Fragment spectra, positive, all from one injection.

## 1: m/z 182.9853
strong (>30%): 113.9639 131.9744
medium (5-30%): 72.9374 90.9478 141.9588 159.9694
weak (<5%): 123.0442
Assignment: Likely inorganic or metal-containing ion. (p = 0.80). RT = 205 s

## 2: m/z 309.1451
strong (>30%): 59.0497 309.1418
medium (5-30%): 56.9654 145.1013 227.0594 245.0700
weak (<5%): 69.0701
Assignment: By mass alone: 145.1013 C11H13+, 69.0701 C5H9+, 59.0497 C3H7O+. No confident formula. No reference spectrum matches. RT = 206 s

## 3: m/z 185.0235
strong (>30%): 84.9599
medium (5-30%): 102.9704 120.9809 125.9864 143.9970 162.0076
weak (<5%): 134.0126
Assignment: Likely calcium adduct ion: CaC5H9N2O3+. (p = 0.93). RT = 206 s

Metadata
Sample origin: Homo sapiens
Instrument: Q Exactive
Study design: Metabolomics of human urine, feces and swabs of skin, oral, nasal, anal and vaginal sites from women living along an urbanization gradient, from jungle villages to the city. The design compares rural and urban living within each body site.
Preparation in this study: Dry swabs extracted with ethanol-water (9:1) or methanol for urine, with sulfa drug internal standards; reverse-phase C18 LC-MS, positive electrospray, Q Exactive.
Sample: material: standard mix of compounds; run type: standard; method: C18 positive ESI, Q Exactive
Data set: Amerindians UrbanizationGradient
